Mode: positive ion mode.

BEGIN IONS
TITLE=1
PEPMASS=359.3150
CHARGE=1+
55.0545 179 C4H7+
57.0328 49 C3H5O+
57.0700 999 C4H9+
58.0728 58
67.0549 201 C5H7+
69.0624 63
71.0862 64 C5H11+
79.0520 48
81.0680 58
82.0736 20
89.0604 56
95.0863 39
107.0830 52
109.0987 22
194.0681 25
END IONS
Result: Tentatively the lipid MG 18:0 (C21H42O4, [M+H]+). Estimated probability 0.59. Elutes at 14.3 min.

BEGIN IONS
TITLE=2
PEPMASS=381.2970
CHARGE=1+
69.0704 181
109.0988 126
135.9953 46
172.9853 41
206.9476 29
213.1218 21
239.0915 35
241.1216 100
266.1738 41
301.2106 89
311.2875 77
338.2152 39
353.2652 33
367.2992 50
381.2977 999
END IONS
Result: Ion formula probably C21H42NaO4+. A better scan would help confirm this. Elutes at 14.3 min.

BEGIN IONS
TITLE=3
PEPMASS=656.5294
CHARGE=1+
55.0548 88 C4H7+
57.0694 517 C4H9+
69.0702 83 C5H9+
71.0481 30
71.0861 53 C5H11+
72.0886 25
73.0267 23
73.0639 160 C4H9O+
80.0542 36
85.1002 128
86.0960 21
88.0502 25
89.0595 999
90.0555 65
97.1004 39
99.1170 75 C7H15+
101.0954 111 C6H13O+
113.0572 25
115.0848 38
117.0896 65
133.0831 47
145.1211 35
177.1094 52
197.1295 38
275.1500 24
301.2057 31
330.1367 27
END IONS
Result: Ion C34H74NO10+, likely [M+NH4]+ of C34H70O10; structure open. A better scan would help confirm this. Estimated probability 0.76. Elutes at 14.2 min.
Structure candidates for C34H70O10 [M+NH4]+, most likely first: 40% CCCCCCCCCCCCCCCCOCCOCCOCCOCCOCCOCCOCCOCCOCCO; 8% CCCCCCCCCCCCOCCOCCOCCOCCOCCOCCOCCOCCOCCOCCCC; 52% none of these

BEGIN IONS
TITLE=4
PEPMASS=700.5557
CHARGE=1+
57.0697 683 C4H9+
59.0509 110
64.9773 77
71.0860 487 C5H11+
73.0659 550
83.0860 198 C6H11+
85.1027 197
89.0602 999 C4H9O2+
97.1005 93 C7H13+
101.0967 179 C6H13O+
117.0909 165 C6H13O2+
133.0854 555 C6H13O3+
177.1140 102
227.2016 316 C14H27O2+
239.8169 73
267.2086 133
310.1776 127 C17H26O5+•
391.0361 420
403.3015 130
419.1620 118
459.3469 120
460.3162 106
531.3670 268
605.2351 143
622.2581 185
656.0793 98
659.4911 144
684.3442 92
END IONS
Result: Ion C36H78NO11+, likely [M+NH4]+ of C36H74O11; structure open. Estimated probability 0.75. Elutes at 14.2 min.
Structure candidates for C36H74O11 [M+NH4]+, most likely first: 45% CCCCCCCCCCCCCCCCOCCOCCOCCOCCOCCOCCOCCOCCOCCOCCO; 8% CCCCCCCCCCCCOCCOCCOCCOCCOCCOCCOCCOCCOCCOCCOCCCC; 5% CCCCCCCCOCCOCCOCCOCCOCCOCCOCCOCCOCCOCCOCCCCCCCC; 42% none of these

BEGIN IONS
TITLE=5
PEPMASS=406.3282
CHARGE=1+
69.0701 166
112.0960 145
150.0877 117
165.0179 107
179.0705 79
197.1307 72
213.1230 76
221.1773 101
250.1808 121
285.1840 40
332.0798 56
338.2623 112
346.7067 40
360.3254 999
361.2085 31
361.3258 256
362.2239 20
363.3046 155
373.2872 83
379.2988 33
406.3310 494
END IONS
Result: Precursor loses CH2O2 to 360.3254. Small ions: 69.0701 C5H9+. Elutes at 14.2 min.

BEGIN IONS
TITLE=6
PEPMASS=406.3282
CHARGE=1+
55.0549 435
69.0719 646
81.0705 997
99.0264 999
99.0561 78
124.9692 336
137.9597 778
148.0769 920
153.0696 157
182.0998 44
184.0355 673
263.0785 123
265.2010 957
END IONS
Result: Small ions: 99.0561 C4H7N2O+, 81.0705 C6H9+, 55.0549 C4H7+. Elutes at 14.2 min.

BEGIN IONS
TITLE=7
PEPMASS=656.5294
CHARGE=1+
57.0699 386 C4H9+
62.9810 129
69.0327 147 C4H5O+
71.0862 311 C5H11+
73.0650 318 C4H9O+
85.1013 266 C6H13+
87.0434 74 C4H7O2+
89.0594 999
101.0943 198
111.1153 173
114.0573 71
117.0909 41 C6H13O2+
133.0844 143
134.0906 66
268.2599 130
300.1360 77
313.2801 27
356.1520 109
551.2992 92
583.1974 24
614.3653 86
639.3745 47
644.2958 38
END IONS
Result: Tentatively CCCCCCCCCCCCCCCCOCCOCCOCCOCCOCCOCCOCCOCCOCCO or a related isomer (C34H70O10, [M+NH4]+). Likely class: Organooxygen compounds. Estimated probability 0.68. Elutes at 14.3 min.
Structure candidates for C34H70O10 [M+NH4]+, most likely first: 68% CCCCCCCCCCCCCCCCOCCOCCOCCOCCOCCOCCOCCOCCOCCO; 32% none of these

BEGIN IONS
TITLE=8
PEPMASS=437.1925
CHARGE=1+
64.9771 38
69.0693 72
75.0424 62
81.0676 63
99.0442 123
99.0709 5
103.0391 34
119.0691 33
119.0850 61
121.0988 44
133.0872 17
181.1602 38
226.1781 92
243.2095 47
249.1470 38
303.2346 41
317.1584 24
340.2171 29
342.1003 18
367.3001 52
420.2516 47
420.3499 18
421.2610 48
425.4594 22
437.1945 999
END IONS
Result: Ion formula probably C24H30NaO6+. Elutes at 14.2 min.

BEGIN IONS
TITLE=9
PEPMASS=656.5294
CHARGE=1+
55.0545 520 C4H7+
57.0336 221 C3H5O+
57.0708 999 C4H9+
69.0699 31
72.0884 330
85.1022 434 C6H13+
89.0588 225
END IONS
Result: Ion formula probably C34H74NO10+. Estimated probability 0.55. Elutes at 14.3 min.
Structure candidates for C34H70O10 [M+NH4]+, most likely first: 16% CCCCCCCCCCCCCCCCOCCOCCOCCOCCOCCOCCOCCOCCOCCO; 84% none of these

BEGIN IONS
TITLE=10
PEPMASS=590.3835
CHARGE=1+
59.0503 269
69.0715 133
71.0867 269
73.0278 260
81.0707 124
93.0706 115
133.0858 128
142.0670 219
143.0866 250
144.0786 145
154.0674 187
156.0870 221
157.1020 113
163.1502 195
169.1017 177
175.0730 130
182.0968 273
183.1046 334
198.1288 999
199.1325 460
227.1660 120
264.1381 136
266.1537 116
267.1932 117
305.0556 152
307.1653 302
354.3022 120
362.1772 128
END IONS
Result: Small ions: 169.1017 C13H13+, 157.1020 C12H13+, 93.0706 C7H9+, 81.0707 C6H9+, 73.0278 C3H5O2+. Elutes at 14.3 min.

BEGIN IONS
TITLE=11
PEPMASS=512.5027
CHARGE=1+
71.0860 51 C5H11+
89.0604 245
113.1317 77 C8H17+
209.1697 21
228.2307 82
232.1168 24
246.2436 12 C14H32NO2+
256.2628 102 C16H34NO+
269.2171 38
269.2650 79
283.2159 68
284.2633 15
285.2308 8
285.2719 23
299.3158 13
311.2930 62
313.2990 59
363.7780 29
407.0794 7
421.4277 23
422.1771 10
439.7131 9
442.1339 23
460.2789 48
467.1857 12
479.3399 28
495.3900 33
512.5028 999 precursor
END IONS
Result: Ion formula probably C32H66NO3+. Estimated probability 0.81. Elutes at 14.3 min.

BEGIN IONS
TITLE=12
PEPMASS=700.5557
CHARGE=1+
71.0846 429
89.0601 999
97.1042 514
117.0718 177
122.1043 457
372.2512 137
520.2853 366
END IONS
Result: Tentatively CCCCCCCCCCCCCCCCOCCOCCOCCOCCOCCOCCOCCOCCOCCOCCO or a related isomer (C36H74O11, [M+NH4]+). Elutes at 14.2 min.

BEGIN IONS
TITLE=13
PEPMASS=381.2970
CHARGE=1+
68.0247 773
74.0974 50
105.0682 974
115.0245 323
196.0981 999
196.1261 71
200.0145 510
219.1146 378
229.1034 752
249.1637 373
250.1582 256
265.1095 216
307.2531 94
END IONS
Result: Ion formula probably C21H42NaO4+. A better scan would help confirm this. Much of the strong signal is not assigned to this ion. Elutes at 14.3 min.

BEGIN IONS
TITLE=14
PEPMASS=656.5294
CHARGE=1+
57.0700 492 C4H9+
71.0845 196
83.0863 125 C6H11+
85.1011 142 C6H13+
89.0599 999
101.0957 319 C6H13O+
111.1163 218 C8H15+
117.0911 384 C6H13O2+
133.0852 220
145.1209 245
177.1120 260
189.1484 671 C10H21O3+
190.1530 63
257.1317 189
282.3106 75
301.2734 98 C18H37O3+
363.3051 290
367.2946 80
415.2515 144
418.9418 69
488.2023 168
590.2224 61
601.2626 78
610.4079 65
639.2953 52
639.4990 290
640.5029 112
656.5350 993 precursor
END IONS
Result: Ion C34H74NO10+, likely [M+NH4]+ of C34H70O10; structure open. Likely class: Organooxygen compounds. Estimated probability 0.89. Elutes at 14.3 min.
Structure candidates for C34H70O10 [M+NH4]+, most likely first: 30% CCCCCCCCCCCCOCCOCCOCCOCCOCCOCCOCCOCCOCCOCCCC; 70% none of these

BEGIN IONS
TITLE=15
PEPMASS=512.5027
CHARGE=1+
64.9776 13
70.0640 38
83.0838 35
89.0594 35
99.9846 12
109.0995 10
151.1449 31
155.0959 12
177.1106 21
204.9982 21
213.2188 5
228.2320 38 C14H30NO+
246.2428 33 C14H32NO2+
256.2634 232 C16H34NO+
257.2650 41
268.2649 13 C17H34NO+
274.1879 8
274.2692 10
283.2623 207 C18H35O2+
284.2690 52
311.2921 33
376.2241 7
378.3112 6
467.2444 20
468.2890 16
477.3506 6
504.7997 23
512.5042 999 precursor
END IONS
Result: Ion formula probably C32H66NO3+. A better scan would help confirm this. Estimated probability 0.80. Elutes at 14.2 min.

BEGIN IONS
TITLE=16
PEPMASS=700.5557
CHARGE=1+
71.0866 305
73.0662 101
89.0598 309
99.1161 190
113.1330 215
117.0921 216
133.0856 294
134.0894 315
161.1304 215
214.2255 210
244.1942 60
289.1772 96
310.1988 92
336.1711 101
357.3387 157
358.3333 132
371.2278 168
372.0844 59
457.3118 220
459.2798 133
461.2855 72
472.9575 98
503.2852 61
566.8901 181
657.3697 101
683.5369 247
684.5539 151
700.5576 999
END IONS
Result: Ion formula probably C36H78NO11+. Elutes at 14.2 min.

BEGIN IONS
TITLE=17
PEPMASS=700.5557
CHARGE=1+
57.0698 999 C4H9+
59.0491 147 C3H7O+
71.0863 215 C5H11+
85.1015 153 C6H13+
86.0665 193
89.0591 563 C4H9O2+
89.1210 37
109.1017 129 C8H13+
133.0836 88
185.1216 35
203.0678 20
233.1546 302 C15H21O2+
238.0541 328
238.0944 22
333.1409 113 C11H25O11+
464.3065 133
494.2092 169
676.4050 46
END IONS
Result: Tentatively CCCCCCCCCCCCCCCCOCCOCCOCCOCCOCCOCCOCCOCCOCCOCCO or a related isomer (C36H74O11, [M+NH4]+). Estimated probability 0.58. Elutes at 14.2 min.
Structure candidates for C36H74O11 [M+NH4]+, most likely first: 58% CCCCCCCCCCCCCCCCOCCOCCOCCOCCOCCOCCOCCOCCOCCOCCO; 42% none of these

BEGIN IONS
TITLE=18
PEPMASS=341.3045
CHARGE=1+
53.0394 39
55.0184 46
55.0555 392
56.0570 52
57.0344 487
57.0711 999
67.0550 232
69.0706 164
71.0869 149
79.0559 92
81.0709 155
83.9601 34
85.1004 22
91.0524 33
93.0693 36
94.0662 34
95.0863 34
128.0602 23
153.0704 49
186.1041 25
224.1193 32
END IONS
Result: Ion formula probably C21H41O3+. A better scan would help confirm this. Elutes at 14.3 min.

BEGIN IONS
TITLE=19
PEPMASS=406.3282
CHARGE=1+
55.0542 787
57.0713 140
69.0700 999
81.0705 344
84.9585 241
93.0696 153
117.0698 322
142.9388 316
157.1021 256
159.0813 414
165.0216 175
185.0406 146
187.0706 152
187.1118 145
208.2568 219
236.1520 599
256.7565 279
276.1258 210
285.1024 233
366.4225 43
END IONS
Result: Ion formula probably C23H45NNaO3+. This ion alone may not settle the call. Elutes at 14.2 min.

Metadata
Sample origin: Tolypocladium inflatum
Mass spectrometer: 6545 Q-TOF LC/MS
Preparation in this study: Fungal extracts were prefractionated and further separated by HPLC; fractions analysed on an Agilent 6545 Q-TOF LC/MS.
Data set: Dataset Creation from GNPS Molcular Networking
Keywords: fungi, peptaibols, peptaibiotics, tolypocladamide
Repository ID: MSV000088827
